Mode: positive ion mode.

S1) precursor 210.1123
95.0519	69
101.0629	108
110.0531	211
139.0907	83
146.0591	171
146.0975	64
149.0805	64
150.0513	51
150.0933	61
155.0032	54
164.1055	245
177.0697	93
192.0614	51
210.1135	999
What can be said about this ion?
Likely formula C11H15NO3 ([M+H]+, ion C11H16NO3+). Eluted at 0.5 min.

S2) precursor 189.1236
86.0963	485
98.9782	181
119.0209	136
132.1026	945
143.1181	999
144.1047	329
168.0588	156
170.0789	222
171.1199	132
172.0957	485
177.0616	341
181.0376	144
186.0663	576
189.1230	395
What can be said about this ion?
Likely formula C8H16N2O3 ([M+H]+, ion C8H17N2O3+). Eluted at 0.6 min.

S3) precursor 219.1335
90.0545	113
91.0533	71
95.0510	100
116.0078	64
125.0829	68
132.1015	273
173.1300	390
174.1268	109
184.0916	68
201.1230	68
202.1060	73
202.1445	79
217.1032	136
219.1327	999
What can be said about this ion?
Likely formula C9H18N2O4 ([M+H]+, ion C9H19N2O4+). Eluted at 0.6 min.

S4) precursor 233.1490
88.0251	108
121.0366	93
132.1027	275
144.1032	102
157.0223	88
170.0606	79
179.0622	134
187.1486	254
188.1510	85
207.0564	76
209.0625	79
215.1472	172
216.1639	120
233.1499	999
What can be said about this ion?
Ion formula C10H21N2O4+; adduct and structure open. A better scan would help confirm this. Eluted at 0.6 min.

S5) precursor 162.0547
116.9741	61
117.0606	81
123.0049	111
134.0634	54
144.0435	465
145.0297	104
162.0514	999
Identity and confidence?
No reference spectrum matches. Tentative formulas, best first: C9H8NO2+ 0.94. Top candidate: [M+H]+ of C9H7NO2. Mass differences fit H2O to 144.0435. Eluted at 0.7 min.

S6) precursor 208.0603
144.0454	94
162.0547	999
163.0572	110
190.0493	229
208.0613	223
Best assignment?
Likely formula C10H9NO4 ([M+H]+, ion C10H10NO4+). A better scan would help confirm this. Eluted at 0.7 min.
Assigned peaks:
- 208.0613 C10H10NO4+ (precursor)
- 190.0493 C10H8NO3+ (H2O lost)
- 162.0547 C9H8NO2+ (CH2O2 lost)

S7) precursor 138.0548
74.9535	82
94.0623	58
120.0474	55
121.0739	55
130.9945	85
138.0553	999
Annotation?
Ion formula C7H8NO2+; adduct and structure open. Eluted at 0.7 min.

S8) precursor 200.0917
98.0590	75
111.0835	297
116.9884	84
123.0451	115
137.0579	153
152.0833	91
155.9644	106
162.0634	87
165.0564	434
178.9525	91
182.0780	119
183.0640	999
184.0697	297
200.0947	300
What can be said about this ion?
Ion formula probably C9H14NO4+. This spectrum alone may not be enough to confirm it. Eluted at 0.8 min.

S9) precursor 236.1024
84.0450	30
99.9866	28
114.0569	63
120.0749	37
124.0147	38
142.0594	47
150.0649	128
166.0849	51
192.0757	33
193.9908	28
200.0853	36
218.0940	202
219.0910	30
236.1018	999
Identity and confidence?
Ion formula probably C11H14N3O3+. A better scan would help confirm this. Eluted at 0.9 min.

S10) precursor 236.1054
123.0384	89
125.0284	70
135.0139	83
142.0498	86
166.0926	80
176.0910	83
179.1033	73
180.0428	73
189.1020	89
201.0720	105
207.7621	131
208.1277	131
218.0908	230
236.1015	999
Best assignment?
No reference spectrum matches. No formula scored well. Mass differences fit C4H8 to 180.0428. Eluted at 0.9 min.

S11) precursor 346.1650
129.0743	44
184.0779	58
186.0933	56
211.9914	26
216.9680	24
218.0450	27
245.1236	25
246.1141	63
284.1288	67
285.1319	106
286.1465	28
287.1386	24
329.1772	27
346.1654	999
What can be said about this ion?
Ion formula probably C19H24NO5+. Eluted at 0.9 min.

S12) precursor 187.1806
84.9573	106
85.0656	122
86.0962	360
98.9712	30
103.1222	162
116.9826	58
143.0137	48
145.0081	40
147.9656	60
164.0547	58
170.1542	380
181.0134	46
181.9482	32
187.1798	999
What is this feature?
Likely formula C10H22N2O ([M+H]+, ion C10H23N2O+). A better scan would help confirm this. Eluted at 1.0 min.
Assigned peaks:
- 187.1798 C10H23N2O+ (precursor)
- 170.1542 C10H20NO+ (NH3 lost)
- 103.1222 C5H15N2+ (C5H8O lost)
- 86.0962 C5H12N+ (C5H11NO lost)
- 85.0656 C5H9O+ (C5H14N2 lost)

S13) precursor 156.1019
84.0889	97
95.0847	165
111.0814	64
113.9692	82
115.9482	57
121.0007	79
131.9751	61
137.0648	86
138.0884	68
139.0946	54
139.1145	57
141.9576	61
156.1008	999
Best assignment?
Ion formula C8H14NO2+; adduct and structure open. Eluted at 1.1 min.

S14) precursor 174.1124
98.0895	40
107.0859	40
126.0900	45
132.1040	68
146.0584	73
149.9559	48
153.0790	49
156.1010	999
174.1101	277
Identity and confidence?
Likely formula C8H15NO3 ([M+H]+, ion C8H16NO3+). A better scan would help confirm this. Eluted at 1.2 min.
Possible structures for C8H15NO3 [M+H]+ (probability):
- swainsonine, OC1CN2CCCC(O)C2C1O: 0.30
- 1,2,3,5,6,7,8,8a-octahydroindolizine-1,7,8-triol, OC1CCN2CCC(O)C2C1O: 0.06
- 1-(hydroxymethyl)-2,3,5,6,7,8-hexahydropyrrolizine-1,2-diol, OCC1(O)C(O)CN2CCCC21: 0.05
- other: 0.59
Assigned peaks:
- 156.1010 C8H14NO2+ (H2O lost)

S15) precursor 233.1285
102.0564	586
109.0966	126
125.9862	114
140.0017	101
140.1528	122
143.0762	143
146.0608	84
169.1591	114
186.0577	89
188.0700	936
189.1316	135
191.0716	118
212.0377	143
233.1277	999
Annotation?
Likely formula C13H16N2O2 ([M+H]+, ion C13H17N2O2+). Eluted at 1.2 min.

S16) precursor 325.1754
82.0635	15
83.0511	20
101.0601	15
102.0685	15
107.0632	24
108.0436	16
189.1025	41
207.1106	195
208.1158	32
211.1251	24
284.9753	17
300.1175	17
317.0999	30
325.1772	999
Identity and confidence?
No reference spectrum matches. No formula scored well. Small ions: 101.0601 C5H9O2+. Eluted at 2.0 min.

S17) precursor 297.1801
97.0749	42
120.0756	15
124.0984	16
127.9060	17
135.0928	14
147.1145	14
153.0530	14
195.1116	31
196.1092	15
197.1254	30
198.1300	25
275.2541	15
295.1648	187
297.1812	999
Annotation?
Ion formula probably C15H25N2O4+. A better scan would help confirm this. Eluted at 2.1 min.

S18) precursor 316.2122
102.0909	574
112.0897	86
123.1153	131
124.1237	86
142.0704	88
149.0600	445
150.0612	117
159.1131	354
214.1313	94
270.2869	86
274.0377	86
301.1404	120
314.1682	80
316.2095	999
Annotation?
Ion formula C16H30NO5+; adduct and structure open. A better scan would help confirm this. Eluted at 2.2 min.

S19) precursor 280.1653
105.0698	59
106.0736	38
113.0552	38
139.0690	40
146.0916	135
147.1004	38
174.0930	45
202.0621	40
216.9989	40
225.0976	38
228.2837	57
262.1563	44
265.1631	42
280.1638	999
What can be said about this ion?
Ion formula probably C14H22N3O3+. Eluted at 2.2 min.

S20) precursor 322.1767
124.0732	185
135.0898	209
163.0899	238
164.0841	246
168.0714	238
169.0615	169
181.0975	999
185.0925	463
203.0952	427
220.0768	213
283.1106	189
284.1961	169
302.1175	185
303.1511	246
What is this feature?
Ion formula probably C16H24N3O4+. Eluted at 2.2 min.
Assigned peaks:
- 203.0952 C12H13NO2+•
- 185.0925 C8H13N2O3+ (C8H11NO lost)
- 181.0975 C9H13N2O2+ (C7H11NO2 lost)
- 169.0615 C7H9N2O3+ (C9H15NO lost)
- 164.0841 C10H12O2+•

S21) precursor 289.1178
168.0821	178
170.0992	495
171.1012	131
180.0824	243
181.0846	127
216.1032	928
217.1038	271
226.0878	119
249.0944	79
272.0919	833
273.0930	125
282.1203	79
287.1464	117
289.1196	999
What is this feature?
Ion formula C15H17N2O4+; adduct and structure open. A better scan would help confirm this. Eluted at 2.2 min.

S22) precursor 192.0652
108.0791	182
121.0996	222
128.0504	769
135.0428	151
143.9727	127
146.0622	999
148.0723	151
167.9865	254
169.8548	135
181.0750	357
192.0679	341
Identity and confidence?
Likely formula C10H9NO3 ([M+H]+, ion C10H10NO3+). Eluted at 2.2 min.

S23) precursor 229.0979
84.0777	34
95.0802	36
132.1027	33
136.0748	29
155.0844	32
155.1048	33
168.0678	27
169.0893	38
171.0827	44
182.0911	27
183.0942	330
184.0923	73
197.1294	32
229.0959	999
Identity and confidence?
Ion formula C13H13N2O2+; adduct and structure open. A better scan would help confirm this. Eluted at 2.3 min.

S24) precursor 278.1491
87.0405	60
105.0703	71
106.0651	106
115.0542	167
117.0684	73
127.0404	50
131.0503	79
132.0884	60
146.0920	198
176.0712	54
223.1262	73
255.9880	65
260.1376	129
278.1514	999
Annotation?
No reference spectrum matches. Tentative formulas, best first: C14H20N3O3+ 0.46. Mass differences fit H2O to 260.1376. Small ions: 115.0542 C9H7+, 106.0651 C7H8N+, 105.0703 C8H9+. Eluted at 2.3 min.

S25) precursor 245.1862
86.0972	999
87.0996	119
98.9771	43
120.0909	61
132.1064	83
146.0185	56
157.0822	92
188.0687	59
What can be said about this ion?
Likely formula C12H24N2O3 ([M+H]+, ion C12H25N2O3+). Likely class: Carboxylic acids and derivatives. A better scan would help confirm this. Eluted at 2.3 min.
Possible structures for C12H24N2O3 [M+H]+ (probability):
- Leucylleucine, CC(C)CC(N)C(=O)NC(CC(C)C)C(=O)O: 0.20
- H-Leu-Ile-OH, CCC(C)C(NC(=O)C(N)CC(C)C)C(=O)O: 0.12
- H-Ile-Leu-OH, CCC(C)C(N)C(=O)NC(CC(C)C)C(=O)O: 0.03
- other: 0.65
Assigned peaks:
- 86.0972 C5H12N+ (C7H13NO3 lost)

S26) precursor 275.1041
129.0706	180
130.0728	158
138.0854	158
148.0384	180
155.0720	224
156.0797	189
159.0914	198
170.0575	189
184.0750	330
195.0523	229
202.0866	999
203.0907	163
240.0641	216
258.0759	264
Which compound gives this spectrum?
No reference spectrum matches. Tentative formulas, best first: C14H15N2O4+ 0.44. Mass differences fit NH3 to 258.0759. Small ions: 159.0914 C10H11N2+, 129.0706 C10H9+. Eluted at 2.3 min.

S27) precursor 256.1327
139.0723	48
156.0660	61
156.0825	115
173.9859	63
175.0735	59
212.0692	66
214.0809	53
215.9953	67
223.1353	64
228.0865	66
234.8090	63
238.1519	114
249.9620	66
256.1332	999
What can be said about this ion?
Ion formula probably C16H18NO2+. A better scan would help confirm this. Eluted at 2.4 min.

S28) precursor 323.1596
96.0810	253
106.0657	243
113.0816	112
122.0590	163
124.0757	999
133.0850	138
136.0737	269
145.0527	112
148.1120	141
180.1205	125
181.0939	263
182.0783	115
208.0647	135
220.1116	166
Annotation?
Likely formula C16H22N2O5 ([M+H]+, ion C16H23N2O5+). A better scan would help confirm this. Eluted at 2.4 min.
Assigned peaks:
- 148.1120 C10H14N+ (C6H9NO5 lost)
- 145.0527 C9H7NO+•
- 133.0850 C6H13O3+ (C10H10N2O2 lost)
- 124.0757 C7H10NO+ (C9H13NO4 lost)
- 122.0590 C7H8NO+
- 106.0657 C7H8N+
- 96.0810 C6H10N+

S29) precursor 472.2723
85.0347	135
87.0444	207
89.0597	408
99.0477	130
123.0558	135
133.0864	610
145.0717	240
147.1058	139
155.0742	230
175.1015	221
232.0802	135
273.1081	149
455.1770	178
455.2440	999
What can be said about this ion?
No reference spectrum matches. No formula scored well. Mass differences fit NH3 to 455.2440. Small ions: 133.0864 C6H13O3+, 89.0597 C4H9O2+, 87.0444 C4H7O2+. Eluted at 2.4 min.
